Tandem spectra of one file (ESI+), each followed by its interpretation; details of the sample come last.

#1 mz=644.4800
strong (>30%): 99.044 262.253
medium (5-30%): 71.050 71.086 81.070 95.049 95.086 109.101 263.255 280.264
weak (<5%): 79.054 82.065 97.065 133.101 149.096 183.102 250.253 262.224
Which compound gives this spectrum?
By mass alone: 109.101 C8H13+, 95.086 C7H11+, 81.070 C6H9+, 71.086 C5H11+, 71.050 C4H7O+. Retention 5.7 min.

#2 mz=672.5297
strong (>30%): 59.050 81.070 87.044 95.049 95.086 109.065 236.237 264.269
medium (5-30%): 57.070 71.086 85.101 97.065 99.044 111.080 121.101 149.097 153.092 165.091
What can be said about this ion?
Ranked ion formulas (unconfirmed): C38H75NO6P+ (score 0.30, explains 100%). By mass alone: 149.097 C10H13O+, 95.086 C7H11+, 87.044 C4H7O2+, 85.101 C6H13+, 81.070 C6H9+, 71.086 C5H11+, 59.050 C3H7O+, 57.070 C4H9+. Retention 5.8 min.

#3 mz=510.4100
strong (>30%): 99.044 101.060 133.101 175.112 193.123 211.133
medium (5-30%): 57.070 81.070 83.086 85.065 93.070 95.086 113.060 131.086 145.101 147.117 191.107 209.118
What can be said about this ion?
By mass alone: 147.117 C11H15+, 145.101 C11H13+, 133.101 C10H13+, 131.086 C10H11+, 95.086 C7H11+, 93.070 C7H9+, 83.086 C6H11+, 81.070 C6H9+, 57.070 C4H9+. Retention 5.7 min.

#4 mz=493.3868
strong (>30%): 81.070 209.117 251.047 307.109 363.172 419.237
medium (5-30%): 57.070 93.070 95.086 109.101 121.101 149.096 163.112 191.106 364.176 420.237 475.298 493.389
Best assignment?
By mass alone: 109.101 C8H13+, 95.086 C7H11+, 93.070 C7H9+, 81.070 C6H9+, 57.070 C4H9+. Retention 5.8 min.

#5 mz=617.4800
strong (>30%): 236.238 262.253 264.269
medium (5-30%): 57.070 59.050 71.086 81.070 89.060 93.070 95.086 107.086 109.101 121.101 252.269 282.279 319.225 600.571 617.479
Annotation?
Best ion formula, uncertain: C36H66NaO6+. This scan alone may not settle the call. Some main peaks are unassigned, so the spectrum may be mixed. Retention 5.7 min.

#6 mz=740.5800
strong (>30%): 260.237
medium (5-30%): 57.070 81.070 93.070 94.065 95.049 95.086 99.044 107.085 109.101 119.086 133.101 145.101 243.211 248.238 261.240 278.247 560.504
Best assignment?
Ranked ion formulas (unconfirmed): C46H78NO6+ (score 0.30, explains 95%). By mass alone: 145.101 C11H13+, 133.101 C10H13+, 119.086 C9H11+, 109.101 C8H13+, 107.085 C8H11+, 95.086 C7H11+, 94.065 C6H8N+, 93.070 C7H9+, 81.070 C6H9+, 57.070 C4H9+. Retention 5.9 min.

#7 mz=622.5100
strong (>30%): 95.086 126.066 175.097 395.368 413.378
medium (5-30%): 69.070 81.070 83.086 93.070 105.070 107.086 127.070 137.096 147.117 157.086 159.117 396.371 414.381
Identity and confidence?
By mass alone: 159.117 C12H15+, 157.086 C8H13O3+, 147.117 C11H15+, 107.086 C8H11+, 105.070 C8H9+, 95.086 C7H11+, 93.070 C7H9+, 83.086 C6H11+, 81.070 C6H9+, 69.070 C5H9+. Retention 5.9 min.

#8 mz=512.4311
strong (>30%): 85.065 [C5H9O+] 99.044 [C5H7O2+] 101.060 [C5H9O2+] 113.060 [C6H9O2+] 133.101 [C10H13+] 175.112 [C12H15O+] 193.122 [C12H17O2+] 211.133 [C12H19O3+]
medium (5-30%): 55.055 [C4H7+] 83.086 [C6H11+] 105.070 [C8H9+] 129.055 [C6H9O3+] 147.117 [C11H15+] 151.112 [C10H15O+] 157.101 [C12H13+] 165.128 [C11H17O+] 194.126 212.136
What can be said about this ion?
Likely formula C30H54O5 ([M+NH4]+, ion C30H58NO5+). Estimated probability 0.78. Retention 5.9 min.

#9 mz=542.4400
strong (>30%): 57.070 [C4H9+] 60.045 81.070 [C6H9+] 83.050 [C5H7O+] 95.049 [C6H7O+] 95.086 [C7H11+] 99.044 [C5H7O2+] 101.060 [C5H9O2+] 109.102 [C8H13+] 111.081 [C7H11O+] 140.071 149.096 [C10H13O+] 158.081 [C7H12NO3+] 191.107 [C12H15O2+] 209.118 [C12H17O3+] 223.133 [C13H19O3+] 542.441 [C31H60NO6+ precursor]
medium (5-30%): 97.065 [C6H9O+]
Identity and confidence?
Best ion formula, uncertain: C31H60NO6+. This scan alone may not settle the call. Estimated probability 0.81. Retention 5.8 min.

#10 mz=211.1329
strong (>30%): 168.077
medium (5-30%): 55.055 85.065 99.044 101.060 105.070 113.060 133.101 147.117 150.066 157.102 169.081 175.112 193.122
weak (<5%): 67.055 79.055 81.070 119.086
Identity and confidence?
Likely formula C12H18O3 ([M+H]+, ion C12H19O3+). Retention 5.9 min.

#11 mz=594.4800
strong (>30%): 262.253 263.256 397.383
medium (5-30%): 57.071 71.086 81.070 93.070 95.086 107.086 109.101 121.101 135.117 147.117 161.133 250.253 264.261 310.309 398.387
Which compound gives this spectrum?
By mass alone: 161.133 C12H17+, 147.117 C11H15+, 135.117 C10H15+, 109.101 C8H13+, 107.086 C8H11+, 95.086 C7H11+, 93.070 C7H9+, 81.070 C6H9+, 71.086 C5H11+, 57.071 C4H9+. Retention 5.8 min.

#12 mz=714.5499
strong (>30%): 262.253 [C18H32N+]
medium (5-30%): 81.070 [C6H9+] 95.086 [C7H11+] 250.252 [C17H32N+] 263.256 280.264 [C18H34NO+] 516.479 [C34H62NO2+ loss of C6H14O7] 517.481 [C31H65O5+ loss of C9H11NO4] 534.490 [C34H64NO3+ loss of C6H12O6]
weak (<5%): 56.050 60.045 67.055 69.070 93.070 95.049 [C6H7O+] 109.101 111.080 272.258
Which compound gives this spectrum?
Tentatively the lipid HexCer 34:2;O3 (C40H75NO9, [M+H]+). Estimated probability 0.65. Retention 5.8 min.

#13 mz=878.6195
strong (>30%): 264.268 [C18H34N+]
medium (5-30%): 252.269 [C17H34N+] 265.272 282.279 [C18H36NO+] 518.493 [C34H64NO2+] 536.503 [C34H66NO3+]
weak (<5%): 67.055 81.070 82.065 85.029 95.085 121.101 135.117 253.272 272.259 506.494 [C33H64NO2+] 519.496 537.507
Which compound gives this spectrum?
Tentatively the lipid Hex2Cer 34:1;O3 (C46H87NO14, [M+H]+). Estimated probability 0.72. Retention 5.9 min.

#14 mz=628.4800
strong (>30%): 57.070 [C4H9+] 81.070 [C6H9+] 93.070 [C7H9+] 95.049 [C6H7O+] 95.086 [C7H11+] 99.044 [C5H7O2+] 109.065 [C7H9O+] 109.101 [C8H13+] 123.081 [C8H11O+] 149.096 [C10H13O+] 165.091 [C10H13O2+] 167.107 [C10H15O2+] 183.102 [C10H15O3+] 291.159 [C17H23O4+] 309.168 [C17H25O5+]
medium (5-30%): 83.049 [C5H7O+] 111.080 [C7H11O+] 121.101
Annotation?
Best ion formula, uncertain: C35H66NO8+. Estimated probability 0.64. Retention 5.7 min.

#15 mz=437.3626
strong (>30%): 71.086 [C5H11+] 81.070 [C6H9+] 89.060 95.086 [C7H11+] 111.080 [C7H11O+] 133.086 153.091 [C9H13O2+] 239.149
medium (5-30%): 57.070 [C4H9+] 73.029 [C3H5O2+] 83.086 [C6H11+] 85.101 [C6H13+] 93.070 [C7H9+] 95.049 [C6H7O+] 97.101 [C7H13+] 109.101 [C8H13+] 121.101 135.116 [C10H15+]
What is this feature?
Best ion formula, uncertain: C27H49O4+. Estimated probability 0.81. Retention 5.7 min.

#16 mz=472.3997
strong (>30%): 153.091 [C9H13O2+]
medium (5-30%): 81.070 [C6H9+] 93.070 [C7H9+] 106.050 111.081 [C7H11O+] 125.096 [C8H13O+] 154.095 437.362 [C27H49O4+ loss of H2O + NH3]
weak (<5%): 57.070 [C4H9+] 60.045 71.086 83.085 95.086 [C7H11+] 97.101 107.086 [C8H11+] 109.065 109.101 438.366
Identity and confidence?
Likely formula C27H50O5 ([M+NH4]+, ion C27H54NO5+). Estimated probability 0.83. Retention 5.8 min.

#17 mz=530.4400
strong (>30%): 175.112 [C12H15O+] 193.123 [C12H17O2+]
medium (5-30%): 81.070 [C6H9+] 85.065 [C5H9O+] 93.070 [C7H9+] 95.049 [C6H7O+] 95.086 [C7H11+] 107.086 [C8H11+] 113.060 [C6H9O2+] 119.086 [C9H11+] 123.081 [C8H11O+] 133.101 [C10H13+] 147.117 [C11H15+] 149.096 [C10H13O+] 151.112 [C10H15O+] 167.107 [C10H15O2+] 194.126 211.133 [C12H19O3+]
Annotation?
Likely formula C30H56O6 ([M+NH4]+, ion C30H60NO6+). Estimated probability 0.72. Retention 5.8 min.

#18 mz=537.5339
strong (>30%): 281.295 [C18H37N2+] 282.278 [C18H36NO+]
medium (5-30%): 81.070 [C6H9+] 95.086 [C7H11+] 264.269 [C18H34N+] 283.282 299.305 [C18H39N2O+] 537.536 [C34H69N2O2+ precursor]
weak (<5%): 55.055 57.070 71.086 93.070 97.101 105.070 121.101 135.081 300.309 310.312
Annotation?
[M+H]+ of C34H68N2O2; a weak lead is N-[2-(hexadecanoylamino)ethyl]hexadecanamide, CCCCCCCCCCCCCCCC(=O)NCCNC(=O)CCCCCCCCCCCCCCC or something close to it. Class: Fatty Acyls. Estimated probability 0.65. Retention 5.8 min.
Ranked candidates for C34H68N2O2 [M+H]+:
  N-[2-(hexadecanoylamino)ethyl]hexadecanamide, CCCCCCCCCCCCCCCC(=O)NCCNC(=O)CCCCCCCCCCCCCCC, p=65%
  something else, p=35%

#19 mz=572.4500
strong (>30%): 57.070 [C4H9+] 60.045 81.070 [C6H9+] 95.049 [C6H7O+] 95.086 [C7H11+] 97.065 [C6H9O+] 99.044 [C5H7O2+] 109.065 [C7H9O+] 109.101 [C8H13+] 165.091 [C10H13O2+] 207.102 [C12H15O3+] 225.113 [C12H17O4+] 537.416 [C32H57O6+ loss of H2O + NH3]
medium (5-30%): 71.086 [C5H11+] 97.101 [C7H13+] 123.081 [C8H11O+] 179.107 [C11H15O2+] 189.092 [C12H13O2+]
Identity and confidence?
Best ion formula, uncertain: C32H62NO7+. Estimated probability 0.78. Retention 5.8 min.

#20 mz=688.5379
strong (>30%): 236.238 [C16H30N+] 264.268 [C18H34N+] 490.462 [C32H60NO2+ loss of C6H14O7]
medium (5-30%): 59.050 [C3H7O+] 71.086 [C5H11+] 81.070 [C6H9+] 93.070 [C7H9+] 95.049 [C6H7O+] 95.086 [C7H11+] 101.060 [C5H9O2+] 109.101 [C8H13+] 224.239 237.240 252.269 [C17H34N+] 265.272 478.461 [C31H60NO2+] 508.472 [C32H62NO3+ loss of C6H12O6] 509.478
Which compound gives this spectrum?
Likely the lipid HexCer 32:1;O3 (C38H73NO9, [M+H]+). Estimated probability 0.72. Retention 5.7 min.

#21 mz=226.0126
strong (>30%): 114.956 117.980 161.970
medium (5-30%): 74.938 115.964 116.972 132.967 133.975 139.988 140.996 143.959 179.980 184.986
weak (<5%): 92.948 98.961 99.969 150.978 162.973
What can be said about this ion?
Likely inorganic or metal-containing ion. Estimated probability 0.80. Retention 5.7 min.

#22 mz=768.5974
strong (>30%): 243.211 [C18H27+] 260.237 [C18H30N+]
medium (5-30%): 60.045 [C2H6NO+] 67.055 [C5H7+] 81.070 [C6H9+] 82.065 [C5H8N+] 95.086 [C7H11+] 109.101 [C8H13+] 117.070 [C9H9+] 119.086 [C9H11+] 131.086 [C10H11+] 145.101 [C11H13+] 159.117 [C12H15+] 261.243 278.248 [C18H32NO+] 328.321 [C20H42NO2+] 424.379 [C26H50NO3+] 570.524 [C38H68NO2+ loss of C6H14O7]
What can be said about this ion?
Tentatively the lipid HexCer 38:3;O3 (C44H81NO9, [M+H]+). Estimated probability 0.87. Retention 5.9 min.

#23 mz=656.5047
strong (>30%): 57.034 [C3H5O+] 59.050 [C3H7O+] 81.070 [C6H9+] 95.049 [C6H7O+] 95.086 [C7H11+] 99.044 [C5H7O2+] 157.123 [C9H17O2+]
medium (5-30%): 93.070 [C7H9+] 97.065 [C6H9O+] 99.080 [C6H11O+] 107.085 [C8H11+] 109.065 [C7H9O+] 109.101 [C8H13+] 115.076 [C6H11O2+] 117.091 [C6H13O2+] 149.096 [C10H13O+] 183.102 [C10H15O3+] 291.158 [C17H23O4+]
Which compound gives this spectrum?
Best ion formula, uncertain: C37H70NO8+. This scan alone may not settle the call. Estimated probability 0.59. Retention 5.9 min.

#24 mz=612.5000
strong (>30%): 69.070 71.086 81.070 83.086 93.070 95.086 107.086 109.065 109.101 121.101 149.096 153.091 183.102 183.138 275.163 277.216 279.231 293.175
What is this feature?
Ranked ion formulas (unconfirmed): C39H66NO4+ (score 0.53, explains 100%). If right, neutral C39H62O4, [M+NH4]+. Under C39H66NO4+: fragments: 293.175 C17H25O4+, 279.231 C18H31O2+, 277.216 C18H29O2+, 275.163 C17H23O3+, 183.138 C11H19O2+, 183.102 C10H15O3+, 153.091 C9H13O2+, 149.096 C10H13O+, 109.101 C8H13+, 109.065 C7H9O+, 107.086 C8H11+, 95.086 C7H11+, 93.070 C7H9+, 83.086 C6H11+, 81.070 C6H9+, 71.086 C5H11+, 69.070 C5H9+. Retention 5.7 min.

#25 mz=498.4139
strong (>30%): 81.070 [C6H9+] 99.044 [C5H7O2+] 119.086 [C9H11+] 133.101 [C10H13+] 137.096 [C9H13O+] 179.107 [C11H15O2+] 193.122 [C12H17O2+] 197.117 [C11H17O3+] 211.133 [C12H19O3+]
medium (5-30%): 85.029 [C4H5O2+] 85.065 [C5H9O+] 95.086 [C7H11+] 101.060 [C5H9O2+] 109.101 [C8H13+] 141.055 [C7H9O3+] 151.112 [C10H15O+] 161.096 [C11H13O+] 175.112 [C12H15O+]
What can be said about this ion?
Best ion formula, uncertain: C29H56NO5+. Another ion of the same compound would help confirm this. Estimated probability 0.64. Retention 5.8 min.

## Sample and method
Sample origin: Homo sapiens
MS platform: Q Exactive
Method: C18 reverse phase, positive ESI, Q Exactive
Time: day 2
Material: feces
Extract: ethanol-water (9:1)
